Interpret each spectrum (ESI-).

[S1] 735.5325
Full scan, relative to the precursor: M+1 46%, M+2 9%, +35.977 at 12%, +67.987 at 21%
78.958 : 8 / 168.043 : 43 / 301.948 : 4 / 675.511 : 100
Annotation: Precursor loses C2H4O2 to 675.511. Peaks explained: 675.511 C36H72N2O7P-, 168.043 C4H11NO4P-. Ion C38H76N2O9P-, likely [M+HCOO]- of C37H75N2O7P; structure open. (p = 0.72). It comes off at 7.4 min. CE 25.

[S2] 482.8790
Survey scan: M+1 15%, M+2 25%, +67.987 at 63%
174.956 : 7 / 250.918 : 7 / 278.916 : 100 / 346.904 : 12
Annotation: Likely inorganic or metal-containing ion. (p = 0.80). It comes off at 7.2 min. CE 25.

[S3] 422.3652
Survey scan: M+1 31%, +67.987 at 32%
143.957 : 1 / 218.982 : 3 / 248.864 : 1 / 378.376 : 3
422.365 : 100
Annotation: Precursor loses CO2 to 378.376. Tentative composition C26H48NO3-. It comes off at 7.1 min. CE 25.

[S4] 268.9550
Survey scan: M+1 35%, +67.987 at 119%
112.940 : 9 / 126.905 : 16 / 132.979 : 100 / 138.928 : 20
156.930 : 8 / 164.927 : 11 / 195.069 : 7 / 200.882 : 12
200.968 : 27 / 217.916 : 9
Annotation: Likely inorganic or metal-containing ion. (p = 0.80). It comes off at 7.3 min. CE 25.

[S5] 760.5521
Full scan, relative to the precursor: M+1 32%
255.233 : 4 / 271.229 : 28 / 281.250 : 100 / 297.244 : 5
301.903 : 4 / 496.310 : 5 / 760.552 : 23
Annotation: A weak lead: PE 36:1;O, C41H80NO9P, [M-H]-. (p = 0.66). It comes off at 7.1 min. CE 25.

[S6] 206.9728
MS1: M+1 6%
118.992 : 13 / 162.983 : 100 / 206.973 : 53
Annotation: Likely inorganic or metal-containing ion. A better scan would help confirm this. (p = 0.78). It comes off at 7.2 min. CE 25.

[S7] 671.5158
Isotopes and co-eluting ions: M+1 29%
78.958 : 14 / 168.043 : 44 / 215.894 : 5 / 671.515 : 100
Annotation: Likely the lipid SM 32:2;O2 (C37H73N2O6P, [M-H]-). (p = 0.81). It comes off at 7.4 min. CE 25.

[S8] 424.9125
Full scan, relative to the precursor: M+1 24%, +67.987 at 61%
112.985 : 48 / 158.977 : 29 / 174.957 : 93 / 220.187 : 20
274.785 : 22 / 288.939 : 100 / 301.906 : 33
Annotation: Likely inorganic or metal-containing ion. (p = 0.80). It comes off at 7.4 min. CE 25.

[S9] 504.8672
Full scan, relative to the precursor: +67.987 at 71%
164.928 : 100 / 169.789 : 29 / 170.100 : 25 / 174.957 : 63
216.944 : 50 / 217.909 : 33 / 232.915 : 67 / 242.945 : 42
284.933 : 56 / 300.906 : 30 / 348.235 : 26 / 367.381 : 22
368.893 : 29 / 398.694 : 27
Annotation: Likely inorganic or metal-containing ion. (p = 0.80). It comes off at 7.4 min. CE 25.

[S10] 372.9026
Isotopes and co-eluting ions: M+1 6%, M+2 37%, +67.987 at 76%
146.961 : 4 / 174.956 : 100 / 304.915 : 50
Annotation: Likely inorganic or metal-containing ion. (p = 0.80). It comes off at 7.1 min. CE 25.

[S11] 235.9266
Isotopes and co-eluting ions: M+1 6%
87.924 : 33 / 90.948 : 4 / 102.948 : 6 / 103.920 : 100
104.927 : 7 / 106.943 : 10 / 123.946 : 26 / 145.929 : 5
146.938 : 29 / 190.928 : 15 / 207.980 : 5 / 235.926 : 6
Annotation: Likely inorganic or metal-containing ion. (p = 0.80). It comes off at 7.4 min. CE 25.

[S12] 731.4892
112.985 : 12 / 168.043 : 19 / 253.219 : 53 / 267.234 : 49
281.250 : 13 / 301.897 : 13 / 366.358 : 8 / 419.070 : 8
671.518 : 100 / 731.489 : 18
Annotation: Tentative composition C39H72O10P-. The spectrum may be mixed. It comes off at 7.2 min. CE 25.

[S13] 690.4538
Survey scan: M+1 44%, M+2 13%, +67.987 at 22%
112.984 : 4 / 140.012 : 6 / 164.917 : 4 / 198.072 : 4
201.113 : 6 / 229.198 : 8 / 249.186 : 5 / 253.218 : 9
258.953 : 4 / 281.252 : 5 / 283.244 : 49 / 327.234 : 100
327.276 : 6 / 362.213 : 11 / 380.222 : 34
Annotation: Assigned ions: 380.222 C17H35NO6P-, 327.234 C22H31O2-, 283.244 C21H31-. A weak lead: PE O-34:7, C39H66NO7P, [M-H]-. (p = 0.59). It comes off at 7.4 min. CE 25.

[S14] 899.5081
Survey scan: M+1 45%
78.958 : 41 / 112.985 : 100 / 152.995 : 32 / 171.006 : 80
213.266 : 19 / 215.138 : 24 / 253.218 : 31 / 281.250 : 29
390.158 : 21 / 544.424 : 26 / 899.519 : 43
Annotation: Tentative composition C43H81O15P2-. It comes off at 7.3 min. CE 25.

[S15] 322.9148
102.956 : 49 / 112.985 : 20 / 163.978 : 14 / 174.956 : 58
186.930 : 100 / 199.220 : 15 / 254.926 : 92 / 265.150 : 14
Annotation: Likely inorganic or metal-containing ion. (p = 0.80) The spectrum may be mixed. It comes off at 7.1 min. CE 25.

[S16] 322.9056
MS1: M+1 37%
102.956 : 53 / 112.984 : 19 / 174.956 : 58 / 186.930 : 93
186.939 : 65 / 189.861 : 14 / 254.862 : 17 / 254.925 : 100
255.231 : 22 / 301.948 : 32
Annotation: Likely inorganic or metal-containing ion. (p = 0.80). It comes off at 7.4 min. CE 25.

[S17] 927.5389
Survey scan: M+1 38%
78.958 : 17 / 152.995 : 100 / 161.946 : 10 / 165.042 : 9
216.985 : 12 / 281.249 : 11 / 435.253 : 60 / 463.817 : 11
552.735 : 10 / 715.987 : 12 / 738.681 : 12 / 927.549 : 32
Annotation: Tentative composition C45H85O15P2-. It comes off at 7.2 min. CE 25.

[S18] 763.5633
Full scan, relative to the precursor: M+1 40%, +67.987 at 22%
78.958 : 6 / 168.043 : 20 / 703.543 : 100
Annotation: Precursor loses C2H4O2 to 703.543. Peaks explained: 703.543 C38H76N2O7P-, 168.043 C4H11NO4P-. Ion C40H80N2O9P-, likely [M+HCOO]- of C39H79N2O7P; structure open. (p = 0.90). It comes off at 7.3 min. CE 25.

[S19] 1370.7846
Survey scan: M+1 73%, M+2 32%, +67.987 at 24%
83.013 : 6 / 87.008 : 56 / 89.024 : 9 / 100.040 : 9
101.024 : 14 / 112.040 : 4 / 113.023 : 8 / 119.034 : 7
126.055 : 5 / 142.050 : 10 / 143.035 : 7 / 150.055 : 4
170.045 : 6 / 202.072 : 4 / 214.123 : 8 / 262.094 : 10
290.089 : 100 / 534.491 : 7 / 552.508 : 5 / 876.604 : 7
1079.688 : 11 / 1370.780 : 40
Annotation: Tentative composition C65H116N3O27-. (p = 0.66). It comes off at 7.3 min. CE 25.
Ranked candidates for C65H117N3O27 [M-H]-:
  GM2 t18:0/16:1, CCCCCCC=CCCCCCCCC(=O)NC(COC1OC(CO)C(OC2OC(CO)C(OC3OC(CO)C(O)C(O)C3NC(C)=O)C(OC3(C(=O)O)CC(O)C(NC(C)=O)C(C(O)C(O)CO)O3)C2O)C(O)C1O)C(O)C(O)CCCCCCCCCCCCCC (0.29)
  none of these (0.71)

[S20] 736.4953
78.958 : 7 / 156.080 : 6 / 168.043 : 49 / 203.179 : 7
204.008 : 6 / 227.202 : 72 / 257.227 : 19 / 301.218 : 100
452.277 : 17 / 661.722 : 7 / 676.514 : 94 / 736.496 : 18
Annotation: Tentatively CCC=CCC=CCC=CCC=CCC=CCCCC(=O)OC(COC(=O)CCCCCCCCCCCCC)COP(=O)(O)OCCN(C)C or a related isomer (C41H72NO8P, [M-H]-). Likely class: Glycerophospholipids. (p = 0.53) The spectrum may be mixed. It comes off at 7.3 min. CE 25.
Ranked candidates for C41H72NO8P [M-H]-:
  CCC=CCC=CCC=CCC=CCC=CCCCC(=O)OCC(COP(=O)(O)OCCN(C)C)OC(=O)CCCCCCCCCCCCC (0.26)
  CCC=CCC=CCC=CCC=CCC=CCCCC(=O)OC(COC(=O)CCCCCCCCCCCCC)COP(=O)(O)OCCN(C)C (0.15)
  CCC=CCC=CCC=CCC=CCCCCC(=O)OC(COC(=O)CCCCCCCC=CCCCCCC)COP(=O)(O)OCCN(C)C (0.04)
  CCC=CCC=CCC=CCC=CCCCCC(=O)OCC(COP(=O)(O)OCCN(C)C)OC(=O)CCCCCCCC=CCCCCCC (0.04)
  none of these (0.51)

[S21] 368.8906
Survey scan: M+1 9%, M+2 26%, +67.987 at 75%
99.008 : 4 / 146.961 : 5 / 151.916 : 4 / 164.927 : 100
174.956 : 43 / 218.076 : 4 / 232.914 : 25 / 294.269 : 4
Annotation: Likely inorganic or metal-containing ion. (p = 0.80). It comes off at 7.1 min. CE 25.

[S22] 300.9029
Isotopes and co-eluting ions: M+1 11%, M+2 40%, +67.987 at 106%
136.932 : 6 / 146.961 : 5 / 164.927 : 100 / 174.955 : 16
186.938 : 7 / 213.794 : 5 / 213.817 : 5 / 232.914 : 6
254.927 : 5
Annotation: Likely inorganic or metal-containing ion. (p = 0.80). It comes off at 7.3 min. CE 25.

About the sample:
Species: Homo sapiens
MS platform: ABI Sciex 6600 TripleTOF
Strain: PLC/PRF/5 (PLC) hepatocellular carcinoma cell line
Material: Cultured cells
Genotype: wild type
Sample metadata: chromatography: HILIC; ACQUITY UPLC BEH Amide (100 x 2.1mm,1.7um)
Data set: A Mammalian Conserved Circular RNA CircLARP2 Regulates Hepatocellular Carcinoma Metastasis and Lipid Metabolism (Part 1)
